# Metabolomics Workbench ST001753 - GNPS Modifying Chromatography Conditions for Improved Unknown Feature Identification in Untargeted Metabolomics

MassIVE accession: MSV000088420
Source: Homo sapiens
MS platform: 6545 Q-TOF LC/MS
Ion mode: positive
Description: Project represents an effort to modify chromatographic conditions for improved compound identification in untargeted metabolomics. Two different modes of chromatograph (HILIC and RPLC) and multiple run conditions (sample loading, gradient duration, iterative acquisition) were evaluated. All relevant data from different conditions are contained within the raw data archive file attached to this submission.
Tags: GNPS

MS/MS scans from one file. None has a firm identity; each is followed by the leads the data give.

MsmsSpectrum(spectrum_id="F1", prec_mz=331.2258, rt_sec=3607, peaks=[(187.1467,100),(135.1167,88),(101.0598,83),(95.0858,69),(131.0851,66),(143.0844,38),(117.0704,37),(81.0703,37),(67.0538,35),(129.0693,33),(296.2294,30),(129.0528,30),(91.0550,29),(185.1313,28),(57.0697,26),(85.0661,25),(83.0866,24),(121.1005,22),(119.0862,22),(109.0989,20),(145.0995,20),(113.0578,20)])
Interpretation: Composition C21H31O3+; not identified further. Estimated probability 1.00.
Peaks:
- m/z 57.0697 C4H9+
- m/z 67.0538 C5H7+
- m/z 81.0703 C6H9+
- m/z 91.0550 C7H7+
- m/z 95.0858 C7H11+
- m/z 101.0598 C5H9O2+
- m/z 117.0704 C9H9+
- m/z 119.0862 C9H11+
- m/z 121.1005 C9H13+
- m/z 129.0693 C10H9+
- m/z 131.0851 C10H11+
- m/z 135.1167 C10H15+
- m/z 143.0844 C11H11+
- m/z 185.1313 C14H17+

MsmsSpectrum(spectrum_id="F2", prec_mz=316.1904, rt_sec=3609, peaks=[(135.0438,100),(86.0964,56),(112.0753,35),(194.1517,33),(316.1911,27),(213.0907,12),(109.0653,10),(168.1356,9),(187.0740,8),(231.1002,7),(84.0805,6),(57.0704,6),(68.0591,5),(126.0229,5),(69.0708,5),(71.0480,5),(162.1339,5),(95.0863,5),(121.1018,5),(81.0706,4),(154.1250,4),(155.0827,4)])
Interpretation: [M+H]+ of C19H25NO3, probably piperettine, O=C(CCCCC=Cc1ccc2c(c1)OCO2)N1CCCCC1. Likely class: Benzodioxoles. Estimated probability 0.76.
Possible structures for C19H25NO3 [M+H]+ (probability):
- 0.76 piperettine, O=C(CCCCC=Cc1ccc2c(c1)OCO2)N1CCCCC1
- 0.24 not listed
Peaks:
- m/z 57.0704 C4H9+
- m/z 71.0480 C4H7O+
- m/z 81.0706 C6H9+
- m/z 84.0805 C5H10N+ tetrahydropyridinium (piperidine type)
- m/z 86.0964 C5H12N+ (piece *N1CCCCC1)
- m/z 95.0863 C7H11+
- m/z 109.0653 C7H9O+
- m/z 112.0753 C6H10NO+ (piece *C(=O)N1CCCCC1)
- m/z 121.1018 C9H13+
- m/z 135.0438 C8H7O2+
- m/z 187.0740 C12H11O2+
- m/z 213.0907 C14H13O2+
- m/z 231.1002 C14H15O3+ (piece *C(=O)CCCCC=Cc1ccc2c(c1)OCO2)
- m/z 316.1911 C19H26NO3+ (precursor)

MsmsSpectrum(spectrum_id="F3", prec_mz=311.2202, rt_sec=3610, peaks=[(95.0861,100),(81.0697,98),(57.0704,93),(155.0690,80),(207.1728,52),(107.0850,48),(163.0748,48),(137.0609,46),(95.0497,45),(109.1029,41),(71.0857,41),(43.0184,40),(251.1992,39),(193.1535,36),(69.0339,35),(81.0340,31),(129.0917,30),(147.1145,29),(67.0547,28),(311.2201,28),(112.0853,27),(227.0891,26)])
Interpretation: Precursor loses C2H4O2 to 251.1992. Fragments with one fitting formula: 107.0850 C8H11+, 81.0697 C6H9+, 71.0857 C5H11+, 69.0339 C4H5O+, 67.0547 C5H7+, 57.0704 C4H9+, 43.0184 C2H3O+.

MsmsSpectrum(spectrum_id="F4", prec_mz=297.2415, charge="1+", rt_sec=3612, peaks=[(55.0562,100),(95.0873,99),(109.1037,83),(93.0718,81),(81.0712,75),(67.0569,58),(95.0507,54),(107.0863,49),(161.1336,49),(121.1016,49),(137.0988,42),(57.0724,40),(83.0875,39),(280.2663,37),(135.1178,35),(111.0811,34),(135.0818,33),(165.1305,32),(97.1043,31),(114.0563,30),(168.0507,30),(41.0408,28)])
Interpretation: Composition C18H33O3+; not identified further. Some main peaks are unassigned, so the spectrum may be mixed.

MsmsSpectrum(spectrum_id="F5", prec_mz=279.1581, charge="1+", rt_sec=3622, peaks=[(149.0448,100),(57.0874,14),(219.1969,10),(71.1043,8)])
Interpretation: Likely siloxane background ion. Estimated probability 0.95.

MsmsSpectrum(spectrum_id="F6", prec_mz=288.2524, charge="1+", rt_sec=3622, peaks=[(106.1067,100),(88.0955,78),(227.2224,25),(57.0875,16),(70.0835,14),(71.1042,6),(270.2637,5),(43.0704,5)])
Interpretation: Composition C16H34NO3+; not identified further. This scan alone may not settle the call. Some main peaks are unassigned, so the spectrum may be mixed.

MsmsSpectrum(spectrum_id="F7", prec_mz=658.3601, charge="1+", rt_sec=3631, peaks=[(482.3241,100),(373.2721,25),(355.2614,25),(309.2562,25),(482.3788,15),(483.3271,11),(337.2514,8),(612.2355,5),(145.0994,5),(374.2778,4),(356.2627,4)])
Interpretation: Tentative composition C36H52NO10+. The call may need more than this one scan. Estimated probability 0.53.
Peaks:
- m/z 309.2562 C23H33+
- m/z 337.2514 C24H33O+
- m/z 355.2614 C24H35O2+
- m/z 373.2721 C24H37O3+
- m/z 482.3241 C30H44NO4+

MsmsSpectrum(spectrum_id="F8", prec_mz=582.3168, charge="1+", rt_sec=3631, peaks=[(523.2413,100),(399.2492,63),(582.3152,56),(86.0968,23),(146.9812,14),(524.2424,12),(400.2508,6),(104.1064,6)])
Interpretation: Probably PC 20:3, C28H50NO8P, as [M+Na]+. Estimated probability 0.85.
Peaks:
- m/z 86.0968 C5H12N+
- m/z 104.1064 C5H14NO+
- m/z 146.9812 C2H5NaO4P+
- m/z 523.2413 C25H41NaO8P+
- m/z 582.3152 C28H50NNaO8P+ (precursor)

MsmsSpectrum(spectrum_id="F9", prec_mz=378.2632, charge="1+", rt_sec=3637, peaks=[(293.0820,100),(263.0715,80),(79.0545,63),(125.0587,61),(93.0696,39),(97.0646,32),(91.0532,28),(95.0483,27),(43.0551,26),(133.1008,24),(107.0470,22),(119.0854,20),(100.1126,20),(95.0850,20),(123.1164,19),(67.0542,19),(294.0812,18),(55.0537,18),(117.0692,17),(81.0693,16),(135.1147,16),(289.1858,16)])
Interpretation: Composition C22H36NO4+; not identified further. Estimated probability 1.00.
Peaks:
- m/z 55.0537 C4H7+
- m/z 67.0542 C5H7+
- m/z 79.0545 C6H7+
- m/z 81.0693 C6H9+
- m/z 91.0532 C7H7+
- m/z 93.0696 C7H9+
- m/z 95.0483 C6H7O+
- m/z 95.0850 C7H11+
- m/z 97.0646 C6H9O+
- m/z 117.0692 C9H9+
- m/z 119.0854 C9H11+
- m/z 123.1164 C9H15+
- m/z 125.0587 C7H9O2+
- m/z 133.1008 C10H13+

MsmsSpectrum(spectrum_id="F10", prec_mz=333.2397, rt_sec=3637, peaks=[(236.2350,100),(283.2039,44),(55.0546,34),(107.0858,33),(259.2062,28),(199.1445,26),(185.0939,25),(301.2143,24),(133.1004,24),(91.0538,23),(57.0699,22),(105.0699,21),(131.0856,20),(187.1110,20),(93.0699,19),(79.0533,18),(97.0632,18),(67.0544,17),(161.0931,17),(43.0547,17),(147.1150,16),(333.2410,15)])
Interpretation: Precursor loses CH4O to 301.2143. Fragments with one fitting formula: 133.1004 C10H13+, 131.0856 C10H11+, 107.0858 C8H11+, 105.0699 C8H9+, 93.0699 C7H9+, 91.0538 C7H7+, 67.0544 C5H7+, 57.0699 C4H9+, 55.0546 C4H7+, 43.0547 C3H7+. Often a marker: 91.0538 (benzyl or tropylium); isomers are possible.

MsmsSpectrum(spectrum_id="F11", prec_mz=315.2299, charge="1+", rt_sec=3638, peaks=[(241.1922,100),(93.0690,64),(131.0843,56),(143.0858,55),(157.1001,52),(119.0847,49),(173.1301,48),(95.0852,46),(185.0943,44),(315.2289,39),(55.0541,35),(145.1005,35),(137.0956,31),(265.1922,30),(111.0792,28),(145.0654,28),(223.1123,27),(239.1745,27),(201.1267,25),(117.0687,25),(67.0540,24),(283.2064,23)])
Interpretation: Composition C21H31O2+; not identified further. This scan alone may not settle the call. Estimated probability 0.95.
Peaks:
- m/z 55.0541 C4H7+
- m/z 67.0540 C5H7+
- m/z 93.0690 C7H9+
- m/z 95.0852 C7H11+
- m/z 117.0687 C9H9+
- m/z 119.0847 C9H11+
- m/z 131.0843 C10H11+
- m/z 137.0956 C9H13O+
- m/z 143.0858 C11H11+
- m/z 145.0654 C10H9O+
- m/z 145.1005 C11H13+
- m/z 157.1001 C12H13+
- m/z 201.1267 C14H17O+
- m/z 315.2289 C21H31O2+ (precursor)

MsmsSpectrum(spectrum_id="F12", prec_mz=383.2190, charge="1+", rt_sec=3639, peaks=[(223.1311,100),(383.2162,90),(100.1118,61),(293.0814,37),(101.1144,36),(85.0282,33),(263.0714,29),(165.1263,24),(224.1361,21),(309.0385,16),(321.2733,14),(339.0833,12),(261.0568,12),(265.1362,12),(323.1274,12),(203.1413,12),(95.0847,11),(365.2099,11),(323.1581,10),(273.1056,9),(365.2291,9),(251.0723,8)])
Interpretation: Tentative composition C22H32NaO4+.

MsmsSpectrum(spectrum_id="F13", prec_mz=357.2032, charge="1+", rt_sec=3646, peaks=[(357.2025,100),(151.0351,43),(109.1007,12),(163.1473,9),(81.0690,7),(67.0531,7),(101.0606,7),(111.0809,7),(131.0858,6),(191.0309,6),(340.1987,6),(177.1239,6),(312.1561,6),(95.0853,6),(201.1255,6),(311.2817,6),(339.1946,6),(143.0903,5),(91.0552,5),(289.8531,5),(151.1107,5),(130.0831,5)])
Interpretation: Likely formula C20H30O4 ([M+Na]+, ion C20H30NaO4+).

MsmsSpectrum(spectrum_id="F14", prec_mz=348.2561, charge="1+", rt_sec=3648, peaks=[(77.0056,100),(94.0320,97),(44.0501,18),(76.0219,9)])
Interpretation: Candidate ion formulas, none certain: C18H38NO3S+, score 0.62. If right, neutral C18H37NO3S, [M+H]+. Under C18H38NO3S+: fragment formulas: 94.0320 C2H8NOS+, 77.0056 C2H5OS+, 76.0219 C2H6NS+, 44.0501 C2H6N+.

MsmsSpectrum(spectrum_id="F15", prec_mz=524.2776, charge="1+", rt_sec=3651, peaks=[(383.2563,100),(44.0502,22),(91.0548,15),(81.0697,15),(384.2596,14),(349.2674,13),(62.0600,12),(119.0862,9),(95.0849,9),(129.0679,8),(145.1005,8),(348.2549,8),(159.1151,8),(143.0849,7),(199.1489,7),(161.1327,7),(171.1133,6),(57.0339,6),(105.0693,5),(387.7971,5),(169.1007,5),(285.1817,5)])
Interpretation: Fragments with one fitting formula: 169.1007 C13H13+, 161.1327 C12H17+, 145.1005 C11H13+, 143.0849 C11H11+, 105.0693 C8H9+, 95.0849 C7H11+, 81.0697 C6H9+, 62.0600 C2H8NO+, 57.0339 C3H5O+.

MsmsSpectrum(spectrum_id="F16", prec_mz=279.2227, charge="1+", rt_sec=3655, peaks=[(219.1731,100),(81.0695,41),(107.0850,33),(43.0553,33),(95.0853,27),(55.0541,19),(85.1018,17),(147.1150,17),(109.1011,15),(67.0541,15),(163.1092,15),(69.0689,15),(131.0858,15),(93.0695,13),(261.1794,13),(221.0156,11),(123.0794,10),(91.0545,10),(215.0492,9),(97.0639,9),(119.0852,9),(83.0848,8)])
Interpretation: Fragments with one fitting formula: 67.0541 C5H7+, 55.0541 C4H7+.

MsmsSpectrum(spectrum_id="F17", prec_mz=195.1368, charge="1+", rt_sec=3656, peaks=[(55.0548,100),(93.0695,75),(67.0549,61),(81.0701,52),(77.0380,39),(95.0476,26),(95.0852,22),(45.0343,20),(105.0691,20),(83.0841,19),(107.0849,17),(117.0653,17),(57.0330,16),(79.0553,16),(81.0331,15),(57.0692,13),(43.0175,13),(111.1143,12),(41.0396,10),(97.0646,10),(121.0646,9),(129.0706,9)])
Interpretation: Fragments with one fitting formula: 121.0646 C8H9O+, 107.0849 C8H11+, 105.0691 C8H9+, 97.0646 C6H9O+, 95.0852 C7H11+, 93.0695 C7H9+, 81.0701 C6H9+, 81.0331 C5H5O+, 77.0380 C6H5+, 57.0692 C4H9+, 57.0330 C3H5O+, 43.0175 C2H3O+.

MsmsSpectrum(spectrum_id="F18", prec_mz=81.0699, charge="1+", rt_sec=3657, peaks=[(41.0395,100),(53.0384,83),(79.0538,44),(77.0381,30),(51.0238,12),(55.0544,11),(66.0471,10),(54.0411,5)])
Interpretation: Tentative composition C6H9+. Possibly formed in the source.

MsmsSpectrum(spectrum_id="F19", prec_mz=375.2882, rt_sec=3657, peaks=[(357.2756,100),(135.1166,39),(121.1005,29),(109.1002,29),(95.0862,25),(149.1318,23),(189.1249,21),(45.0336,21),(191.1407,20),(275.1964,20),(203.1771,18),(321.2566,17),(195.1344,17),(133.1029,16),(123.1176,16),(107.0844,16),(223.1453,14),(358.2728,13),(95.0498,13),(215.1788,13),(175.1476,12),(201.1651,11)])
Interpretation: Composition C24H39O3+; not identified further.

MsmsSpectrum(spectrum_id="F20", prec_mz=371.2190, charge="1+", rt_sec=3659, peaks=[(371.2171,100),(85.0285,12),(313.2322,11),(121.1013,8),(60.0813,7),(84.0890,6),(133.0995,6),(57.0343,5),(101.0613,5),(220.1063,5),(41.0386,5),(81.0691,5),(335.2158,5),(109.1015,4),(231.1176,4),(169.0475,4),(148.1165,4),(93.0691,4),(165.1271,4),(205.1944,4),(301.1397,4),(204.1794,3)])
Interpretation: Fragments with one fitting formula: 165.1271 C11H17O+, 121.1013 C9H13+, 109.1015 C8H13+, 93.0691 C7H9+, 85.0285 C4H5O2+, 81.0691 C6H9+, 41.0386 C3H5+. Often a marker: 85.0285 (the acylcarnitine marker); isomers are possible.

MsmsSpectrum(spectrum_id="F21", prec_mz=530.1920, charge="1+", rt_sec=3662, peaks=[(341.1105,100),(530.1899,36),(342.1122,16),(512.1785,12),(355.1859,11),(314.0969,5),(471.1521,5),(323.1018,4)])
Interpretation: No confident match or formula.

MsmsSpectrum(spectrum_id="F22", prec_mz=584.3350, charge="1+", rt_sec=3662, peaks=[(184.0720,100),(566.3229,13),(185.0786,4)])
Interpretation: Likely formula C30H50NO8P ([M+H]+, ion C30H51NO8P+). Likely class: Glycerophospholipids. Estimated probability 0.91.
Peaks:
- m/z 184.0720 C5H15NO4P+
- m/z 566.3229 C30H49NO7P+
